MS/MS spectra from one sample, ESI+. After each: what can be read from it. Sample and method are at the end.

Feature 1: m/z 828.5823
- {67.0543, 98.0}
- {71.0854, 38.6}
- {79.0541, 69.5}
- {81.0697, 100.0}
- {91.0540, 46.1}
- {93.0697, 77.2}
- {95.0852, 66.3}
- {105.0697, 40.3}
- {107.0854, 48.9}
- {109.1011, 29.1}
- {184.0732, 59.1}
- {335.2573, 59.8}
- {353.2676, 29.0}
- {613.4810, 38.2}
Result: Low-mass fragments fit 109.1011 C8H13+, 107.0854 C8H11+, 105.0697 C8H9+, 95.0852 C7H11+, 93.0697 C7H9+, 91.0540 C7H7+, 81.0697 C6H9+, 79.0541 C6H7+, 71.0854 C5H11+, 67.0543 C5H7+. Often a marker: 91.0540 (benzyl or tropylium); isomers are possible. CE 27.5.

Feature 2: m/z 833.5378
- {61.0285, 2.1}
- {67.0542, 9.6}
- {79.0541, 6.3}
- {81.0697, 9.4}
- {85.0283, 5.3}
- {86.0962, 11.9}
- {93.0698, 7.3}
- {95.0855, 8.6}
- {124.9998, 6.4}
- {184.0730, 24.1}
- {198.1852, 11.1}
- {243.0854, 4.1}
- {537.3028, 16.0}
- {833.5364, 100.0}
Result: Low-mass fragments fit 95.0855 C7H11+, 93.0698 C7H9+, 86.0962 C5H12N+, 85.0283 C4H5O2+, 81.0697 C6H9+, 79.0541 C6H7+, 67.0542 C5H7+, 61.0285 C2H5O2+. CE 27.5.

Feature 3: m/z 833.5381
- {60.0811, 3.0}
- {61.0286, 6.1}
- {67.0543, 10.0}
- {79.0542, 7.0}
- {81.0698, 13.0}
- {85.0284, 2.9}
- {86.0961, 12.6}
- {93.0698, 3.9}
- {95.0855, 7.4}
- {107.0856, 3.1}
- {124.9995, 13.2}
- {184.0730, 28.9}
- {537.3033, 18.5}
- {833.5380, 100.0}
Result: Low-mass fragments fit 107.0856 C8H11+, 95.0855 C7H11+, 93.0698 C7H9+, 86.0961 C5H12N+, 85.0284 C4H5O2+, 81.0698 C6H9+, 79.0542 C6H7+, 67.0543 C5H7+, 61.0286 C2H5O2+, 60.0811 C3H10N+. CE 27.5.

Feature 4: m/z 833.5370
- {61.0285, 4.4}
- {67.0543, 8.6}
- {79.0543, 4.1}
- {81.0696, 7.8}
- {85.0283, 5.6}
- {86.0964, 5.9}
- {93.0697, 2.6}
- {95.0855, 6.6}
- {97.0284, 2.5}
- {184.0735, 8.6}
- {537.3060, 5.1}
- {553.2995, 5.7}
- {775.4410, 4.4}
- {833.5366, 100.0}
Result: Low-mass fragments fit 97.0284 C5H5O2+, 95.0855 C7H11+, 93.0697 C7H9+, 86.0964 C5H12N+, 85.0283 C4H5O2+, 81.0696 C6H9+, 79.0543 C6H7+, 67.0543 C5H7+, 61.0285 C2H5O2+. CE 27.5.

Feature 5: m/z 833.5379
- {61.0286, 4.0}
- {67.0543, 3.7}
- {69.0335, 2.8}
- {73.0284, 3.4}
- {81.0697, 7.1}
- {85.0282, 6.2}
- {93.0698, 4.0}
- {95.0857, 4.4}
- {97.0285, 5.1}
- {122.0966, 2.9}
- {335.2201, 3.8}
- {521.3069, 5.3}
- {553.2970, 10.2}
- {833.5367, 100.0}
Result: Low-mass fragments fit 122.0966 C8H12N+, 97.0285 C5H5O2+, 95.0857 C7H11+, 93.0698 C7H9+, 85.0282 C4H5O2+, 81.0697 C6H9+, 73.0284 C3H5O2+, 69.0335 C4H5O+, 67.0543 C5H7+, 61.0286 C2H5O2+. CE 27.5.

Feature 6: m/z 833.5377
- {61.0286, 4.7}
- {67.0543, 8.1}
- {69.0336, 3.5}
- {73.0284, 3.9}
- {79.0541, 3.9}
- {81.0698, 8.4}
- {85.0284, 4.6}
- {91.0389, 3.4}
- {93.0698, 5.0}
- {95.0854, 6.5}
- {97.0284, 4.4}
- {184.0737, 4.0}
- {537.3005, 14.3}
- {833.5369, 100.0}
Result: Low-mass fragments fit 97.0284 C5H5O2+, 95.0854 C7H11+, 93.0698 C7H9+, 91.0389 C3H7O3+, 85.0284 C4H5O2+, 81.0698 C6H9+, 79.0541 C6H7+, 73.0284 C3H5O2+, 69.0336 C4H5O+, 67.0543 C5H7+, 61.0286 C2H5O2+. CE 27.5.

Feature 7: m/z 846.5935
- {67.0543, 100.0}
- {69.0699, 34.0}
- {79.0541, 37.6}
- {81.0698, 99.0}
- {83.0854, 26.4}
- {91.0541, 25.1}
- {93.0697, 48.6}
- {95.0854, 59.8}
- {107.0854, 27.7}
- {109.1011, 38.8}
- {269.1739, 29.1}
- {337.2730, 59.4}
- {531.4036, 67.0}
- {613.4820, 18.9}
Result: Low-mass fragments fit 109.1011 C8H13+, 107.0854 C8H11+, 95.0854 C7H11+, 93.0697 C7H9+, 91.0541 C7H7+, 83.0854 C6H11+, 81.0698 C6H9+, 79.0541 C6H7+, 69.0699 C5H9+, 67.0543 C5H7+. Often a marker: 91.0541 (benzyl or tropylium); isomers are possible. CE 27.5.

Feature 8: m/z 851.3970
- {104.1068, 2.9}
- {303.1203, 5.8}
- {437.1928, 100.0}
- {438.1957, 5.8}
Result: Tentative composition C48H60NaO12+. Confidence 0.73. CE 27.5.
Peak formulas, by exact mass: 437.1928: C24H30NaO6+; 303.1203: C15H20NaO5+

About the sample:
Source given for the study: Triticum aestivum
Mass spectrometer: Q Exactive
Dataset: Reference metabolome of Triticum aestivum, several tissues, redundant spectra removed
